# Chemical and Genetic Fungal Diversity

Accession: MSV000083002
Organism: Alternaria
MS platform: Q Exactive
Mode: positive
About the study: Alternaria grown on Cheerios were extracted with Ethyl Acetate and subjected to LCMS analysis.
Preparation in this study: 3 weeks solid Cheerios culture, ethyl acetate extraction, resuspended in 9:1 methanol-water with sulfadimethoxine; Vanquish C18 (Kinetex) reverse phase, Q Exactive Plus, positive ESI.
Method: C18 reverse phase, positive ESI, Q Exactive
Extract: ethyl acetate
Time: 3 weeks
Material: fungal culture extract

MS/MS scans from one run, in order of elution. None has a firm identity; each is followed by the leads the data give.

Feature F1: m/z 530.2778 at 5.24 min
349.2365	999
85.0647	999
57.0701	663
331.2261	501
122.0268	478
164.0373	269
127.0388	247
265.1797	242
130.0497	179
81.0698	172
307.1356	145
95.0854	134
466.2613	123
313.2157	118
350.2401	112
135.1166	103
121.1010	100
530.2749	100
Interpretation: Ion formula probably C26H44NO8S+. Estimated probability 0.57.
Annotated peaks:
  57.0701 C4H9+
  81.0698 C6H9+
  85.0647 C5H9O+
  95.0854 C7H11+
  122.0268 C3H8NO2S+
  127.0388 C6H7O3+
  130.0497 C5H8NO3+
  135.1166 C10H15+
  164.0373 C5H10NO3S+
  265.1797 C16H25O3+
  307.1356 C17H23O3S+
  313.2157 C21H29O2+
  331.2261 C21H31O3+
  349.2365 C21H33O4+
  466.2613 C25H40NO5S+
  530.2749 precursor

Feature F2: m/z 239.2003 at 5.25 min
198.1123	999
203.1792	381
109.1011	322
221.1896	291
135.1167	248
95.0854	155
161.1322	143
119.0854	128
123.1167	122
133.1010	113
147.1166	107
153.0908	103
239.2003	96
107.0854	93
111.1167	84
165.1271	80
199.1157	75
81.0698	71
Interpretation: Ion C15H27O2+, likely [M+H]+ of C15H26O2; structure open. Estimated probability 0.77.
Annotated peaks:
  81.0698 C6H9+
  95.0854 C7H11+
  107.0854 C8H11+
  109.1011 C8H13+
  111.1167 C8H15+
  119.0854 C9H11+
  123.1167 C9H15+
  135.1167 C10H15+
  153.0908 C9H13O2+
  161.1322 C12H17+
  165.1271 C11H17O+
  203.1792 C15H23+
  221.1896 C15H25O+
  239.2003 precursor

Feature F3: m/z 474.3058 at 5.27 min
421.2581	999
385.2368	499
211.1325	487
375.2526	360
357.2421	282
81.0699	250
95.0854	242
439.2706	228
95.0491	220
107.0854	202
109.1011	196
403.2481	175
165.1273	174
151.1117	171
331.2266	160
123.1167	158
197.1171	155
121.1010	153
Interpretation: Ion formula probably C24H44NO8+. Estimated probability 0.55.
Annotated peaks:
  81.0699 C6H9+
  95.0491 C6H7O+
  95.0854 C7H11+
  107.0854 C8H11+
  109.1011 C8H13+
  123.1167 C9H15+
  151.1117 C10H15O+
  165.1273 C11H17O+
  197.1171 C11H17O3+
  211.1325 C12H19O3+
  331.2266 C21H31O3+
  357.2421 C23H33O3+
  375.2526 C23H35O4+
  385.2368 C24H33O4+
  403.2481 C24H35O5+
  421.2581 C24H37O6+

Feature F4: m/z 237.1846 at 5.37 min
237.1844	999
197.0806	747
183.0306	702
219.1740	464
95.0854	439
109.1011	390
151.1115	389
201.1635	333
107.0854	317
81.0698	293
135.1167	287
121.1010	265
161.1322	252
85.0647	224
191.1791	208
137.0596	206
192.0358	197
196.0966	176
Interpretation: Composition C15H25O2+; not identified further. Estimated probability 1.00.
Annotated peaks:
  81.0698 C6H9+
  85.0647 C5H9O+
  95.0854 C7H11+
  107.0854 C8H11+
  109.1011 C8H13+
  135.1167 C10H15+
  137.0596 C8H9O2+
  151.1115 C10H15O+
  161.1322 C12H17+
  191.1791 C14H23+
  201.1635 C15H21+
  219.1740 C15H23O+
  237.1844 precursor

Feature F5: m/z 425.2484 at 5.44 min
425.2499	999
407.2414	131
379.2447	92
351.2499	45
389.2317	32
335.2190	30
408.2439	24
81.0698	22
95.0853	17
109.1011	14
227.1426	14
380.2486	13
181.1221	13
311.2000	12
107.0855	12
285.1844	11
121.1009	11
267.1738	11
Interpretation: By mass alone: 109.1011 C8H13+, 107.0855 C8H11+, 95.0853 C7H11+, 81.0698 C6H9+.

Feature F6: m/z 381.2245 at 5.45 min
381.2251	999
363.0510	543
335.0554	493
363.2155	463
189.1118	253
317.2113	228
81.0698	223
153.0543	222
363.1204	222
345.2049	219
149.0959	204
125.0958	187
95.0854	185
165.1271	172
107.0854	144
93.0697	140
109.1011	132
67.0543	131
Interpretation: Ion formula probably C19H34NaO6+. This ion alone may not settle the call. Estimated probability 0.79.
Annotated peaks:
  67.0543 C5H7+
  81.0698 C6H9+
  93.0697 C7H9+
  95.0854 C7H11+
  107.0854 C8H11+
  109.1011 C8H13+
  125.0958 C8H13O+
  149.0959 C10H13O+
  153.0543 C8H9O3+
  165.1271 C11H17O+
  189.1118 C9H17O4+
  381.2251 precursor

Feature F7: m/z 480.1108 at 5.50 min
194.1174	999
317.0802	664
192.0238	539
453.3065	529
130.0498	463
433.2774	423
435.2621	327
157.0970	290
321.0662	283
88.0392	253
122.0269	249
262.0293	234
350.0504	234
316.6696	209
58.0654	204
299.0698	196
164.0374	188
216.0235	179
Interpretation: By mass alone: 157.0970 C7H13N2O2+, 130.0498 C5H8NO3+, 88.0392 C3H6NO2+, 58.0654 C3H8N+.

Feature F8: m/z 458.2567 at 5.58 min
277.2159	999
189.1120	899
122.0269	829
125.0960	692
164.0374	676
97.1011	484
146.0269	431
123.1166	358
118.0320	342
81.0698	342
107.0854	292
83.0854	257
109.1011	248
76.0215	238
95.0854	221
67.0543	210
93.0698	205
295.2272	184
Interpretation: Ion C23H40NO6S+, likely [M+H]+ of C23H39NO6S; structure open. Class: Carboxylic acids and derivatives. Estimated probability 0.89.
Annotated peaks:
  67.0543 C5H7+
  76.0215 C2H6NS+
  81.0698 C6H9+
  83.0854 C6H11+
  93.0698 C7H9+
  95.0854 C7H11+
  97.1011 C7H13+
  107.0854 C8H11+
  109.1011 C8H13+
  118.0320 C4H8NOS+
  122.0269 C3H8NO2S+
  123.1166 C9H15+
  125.0960 C8H13O+
  146.0269 C5H8NO2S+
  164.0374 C5H10NO3S+
  189.1120 C9H17O4+
  277.2159 C18H29O2+
  295.2272 C18H31O3+
Possible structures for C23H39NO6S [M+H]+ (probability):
  CCCCCC=CC(CC(=O)CCCCCCCC(=O)O)SCC(NC(C)=O)C(=O)O (in silico): 13%
  something else: 87%

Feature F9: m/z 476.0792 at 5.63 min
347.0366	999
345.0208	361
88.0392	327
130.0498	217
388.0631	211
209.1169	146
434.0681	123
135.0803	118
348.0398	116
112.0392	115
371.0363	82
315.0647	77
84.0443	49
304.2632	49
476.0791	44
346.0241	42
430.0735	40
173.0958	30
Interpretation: Losses from the precursor: C2H2O to 434.0681, C5H7NO3 to 347.0366. Candidate ion formulas, none certain: C25H18NO7S+, score 0.85. Top candidate: [M+H]+ of C25H17NO7S. Under C25H18NO7S+: peaks explained: 434.0681 C23H16NO6S+, 430.0735 C24H16NO5S+, 388.0631 C22H14NO4S+, 347.0366 C20H11O4S+, 315.0647 C20H11O4+, 130.0498 C5H8NO3+, 112.0392 C5H6NO2+, 88.0392 C3H6NO2+, 84.0443 C4H6NO+.

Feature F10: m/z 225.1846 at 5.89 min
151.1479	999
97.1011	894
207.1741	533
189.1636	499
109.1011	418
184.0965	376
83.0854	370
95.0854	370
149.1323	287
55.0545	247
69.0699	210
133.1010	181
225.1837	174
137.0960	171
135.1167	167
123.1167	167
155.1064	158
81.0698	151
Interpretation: Composition C14H25O2+; not identified further. A better scan would help confirm this. Estimated probability 0.98.
Annotated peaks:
  55.0545 C4H7+
  69.0699 C5H9+
  81.0698 C6H9+
  83.0854 C6H11+
  95.0854 C7H11+
  97.1011 C7H13+
  109.1011 C8H13+
  123.1167 C9H15+
  135.1167 C10H15+
  137.0960 C9H13O+
  149.1323 C11H17+
  151.1479 C11H19+
  155.1064 C9H15O2+
  189.1636 C14H21+
  207.1741 C14H23O+
  225.1837 precursor

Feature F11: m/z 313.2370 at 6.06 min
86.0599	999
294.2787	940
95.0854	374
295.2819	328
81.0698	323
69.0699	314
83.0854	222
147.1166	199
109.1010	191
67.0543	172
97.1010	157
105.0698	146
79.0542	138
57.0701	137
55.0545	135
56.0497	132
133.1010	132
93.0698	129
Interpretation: Composition C18H33O4+; not identified further. A better scan would help confirm this. Estimated probability 0.98.
Annotated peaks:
  55.0545 C4H7+
  57.0701 C4H9+
  67.0543 C5H7+
  69.0699 C5H9+
  79.0542 C6H7+
  81.0698 C6H9+
  83.0854 C6H11+
  93.0698 C7H9+
  95.0854 C7H11+
  97.1010 C7H13+
  105.0698 C8H9+
  109.1010 C8H13+
  133.1010 C10H13+
  147.1166 C11H15+
Possible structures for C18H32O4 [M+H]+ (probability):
  dimethyl hexadec-2-enedioate, COC(=O)C=CCCCCCCCCCCCCC(=O)OC: 23%
  something else: 77%

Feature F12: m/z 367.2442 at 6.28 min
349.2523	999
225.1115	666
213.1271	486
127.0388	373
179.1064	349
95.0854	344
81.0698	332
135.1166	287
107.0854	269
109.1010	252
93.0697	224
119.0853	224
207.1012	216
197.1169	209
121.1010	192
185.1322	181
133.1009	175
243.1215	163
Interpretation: By mass alone: 135.1166 C10H15+, 133.1009 C10H13+, 127.0388 C6H7O3+, 119.0853 C9H11+, 109.1010 C8H13+, 107.0854 C8H11+, 95.0854 C7H11+, 93.0697 C7H9+, 81.0698 C6H9+.

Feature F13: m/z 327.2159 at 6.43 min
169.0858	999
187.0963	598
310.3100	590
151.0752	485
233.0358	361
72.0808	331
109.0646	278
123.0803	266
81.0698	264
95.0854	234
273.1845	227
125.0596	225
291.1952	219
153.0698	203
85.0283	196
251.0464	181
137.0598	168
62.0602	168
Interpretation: Ion C18H31O5+, likely [M+H]+ of C18H30O5; structure open. Estimated probability 0.84.
Annotated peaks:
  81.0698 C6H9+
  85.0283 C4H5O2+
  95.0854 C7H11+
  109.0646 C7H9O+
  123.0803 C8H11O+
  125.0596 C7H9O2+
  137.0598 C8H9O2+
  151.0752 C9H11O2+
  153.0698 C12H9+
  169.0858 C9H13O3+
  187.0963 C9H15O4+
  273.1845 C18H25O2+
  291.1952 C18H27O3+

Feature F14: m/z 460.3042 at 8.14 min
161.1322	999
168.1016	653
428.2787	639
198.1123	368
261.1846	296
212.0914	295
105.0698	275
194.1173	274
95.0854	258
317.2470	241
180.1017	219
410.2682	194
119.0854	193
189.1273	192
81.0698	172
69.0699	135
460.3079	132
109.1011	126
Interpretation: Ion C27H42NO5+, likely [M+H]+ of C27H41NO5; structure open. Estimated probability 0.84.
Annotated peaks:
  69.0699 C5H9+
  81.0698 C6H9+
  95.0854 C7H11+
  105.0698 C8H9+
  109.1011 C8H13+
  119.0854 C9H11+
  161.1322 C12H17+
  168.1016 C9H14NO2+
  180.1017 C10H14NO2+
  189.1273 C13H17O+
  194.1173 C11H16NO2+
  198.1123 C10H16NO3+
  212.0914 C10H14NO4+
  261.1846 C17H25O2+
  317.2470 C21H33O2+
  410.2682 C26H36NO3+
  428.2787 C26H38NO4+
  460.3079 precursor

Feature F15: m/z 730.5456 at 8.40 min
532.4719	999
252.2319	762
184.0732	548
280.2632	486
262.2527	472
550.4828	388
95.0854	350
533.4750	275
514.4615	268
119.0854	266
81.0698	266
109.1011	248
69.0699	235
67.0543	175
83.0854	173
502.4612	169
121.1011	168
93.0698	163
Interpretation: Losses from the precursor: C6H12O6 to 550.4828. By mass alone: 119.0854 C9H11+, 109.1011 C8H13+, 95.0854 C7H11+, 93.0698 C7H9+, 83.0854 C6H11+, 81.0698 C6H9+, 69.0699 C5H9+, 67.0543 C5H7+.

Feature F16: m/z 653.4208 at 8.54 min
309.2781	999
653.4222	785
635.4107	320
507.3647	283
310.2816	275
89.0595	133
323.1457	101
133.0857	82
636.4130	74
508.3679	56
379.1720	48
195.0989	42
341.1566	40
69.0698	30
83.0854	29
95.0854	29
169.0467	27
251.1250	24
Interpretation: Losses from the precursor: H2O to 635.4107, C6H10O4 to 507.3647. By mass alone: 133.0857 C6H13O3+, 89.0595 C4H9O2+.

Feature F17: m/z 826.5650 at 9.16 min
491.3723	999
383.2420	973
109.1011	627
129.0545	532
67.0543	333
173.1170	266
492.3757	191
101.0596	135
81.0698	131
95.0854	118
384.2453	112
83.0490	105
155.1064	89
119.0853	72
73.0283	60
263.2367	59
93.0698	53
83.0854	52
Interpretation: By mass alone: 173.1170 C9H17O3+, 155.1064 C9H15O2+, 129.0545 C6H9O3+, 119.0853 C9H11+, 109.1011 C8H13+, 101.0596 C5H9O2+, 95.0854 C7H11+, 93.0698 C7H9+, 83.0854 C6H11+, 83.0490 C5H7O+, 81.0698 C6H9+, 73.0283 C3H5O2+, 67.0543 C5H7+.

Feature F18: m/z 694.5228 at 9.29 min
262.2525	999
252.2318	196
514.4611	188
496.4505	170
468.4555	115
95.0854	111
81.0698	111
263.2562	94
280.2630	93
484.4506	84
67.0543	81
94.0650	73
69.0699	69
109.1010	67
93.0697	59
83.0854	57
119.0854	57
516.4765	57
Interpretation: Tentatively the lipid HexCer 34:4;O2 (C40H71NO8, [M+H]+). Estimated probability 0.64.
Annotated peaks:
  67.0543 C5H7+
  69.0699 C5H9+
  81.0698 C6H9+
  83.0854 C6H11+
  93.0697 C7H9+
  94.0650 C6H8N+
  95.0854 C7H11+
  109.1010 C8H13+
  119.0854 C9H11+
  252.2318 C16H30NO+
  262.2525 C18H32N+
  280.2630 C18H34NO+
  468.4555 C33H58N+
  484.4506 C33H58NO+
  496.4505 C34H58NO+
  514.4611 C34H60NO2+
  516.4765 C34H62NO2+

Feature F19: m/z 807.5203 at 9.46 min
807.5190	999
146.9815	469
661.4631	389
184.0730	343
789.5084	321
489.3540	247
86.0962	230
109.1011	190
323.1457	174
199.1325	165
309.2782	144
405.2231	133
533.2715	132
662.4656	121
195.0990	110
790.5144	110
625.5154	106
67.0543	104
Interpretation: Losses from the precursor: H2O to 789.5084, C6H10O4 to 661.4631. By mass alone: 109.1011 C8H13+, 86.0962 C5H12N+, 67.0543 C5H7+.

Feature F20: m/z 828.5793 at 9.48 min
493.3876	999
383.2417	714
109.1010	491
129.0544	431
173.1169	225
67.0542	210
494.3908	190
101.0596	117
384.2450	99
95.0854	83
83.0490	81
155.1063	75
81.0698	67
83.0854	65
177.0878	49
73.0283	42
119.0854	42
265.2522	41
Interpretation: By mass alone: 173.1169 C9H17O3+, 155.1063 C9H15O2+, 129.0544 C6H9O3+, 109.1010 C8H13+, 101.0596 C5H9O2+, 95.0854 C7H11+, 83.0854 C6H11+, 83.0490 C5H7O+, 81.0698 C6H9+, 67.0542 C5H7+.

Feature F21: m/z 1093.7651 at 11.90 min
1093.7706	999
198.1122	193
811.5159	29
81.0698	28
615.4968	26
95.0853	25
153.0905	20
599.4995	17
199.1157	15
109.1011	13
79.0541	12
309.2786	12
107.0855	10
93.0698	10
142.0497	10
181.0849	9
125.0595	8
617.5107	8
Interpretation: By mass alone: 109.1011 C8H13+, 107.0855 C8H11+, 95.0853 C7H11+, 93.0698 C7H9+, 81.0698 C6H9+, 79.0541 C6H7+.

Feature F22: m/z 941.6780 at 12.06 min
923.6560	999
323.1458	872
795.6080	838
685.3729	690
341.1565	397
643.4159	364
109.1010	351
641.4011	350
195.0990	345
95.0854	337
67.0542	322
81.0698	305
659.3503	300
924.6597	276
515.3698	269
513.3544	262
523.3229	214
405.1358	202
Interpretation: By mass alone: 109.1010 C8H13+, 95.0854 C7H11+, 81.0698 C6H9+, 67.0542 C5H7+.
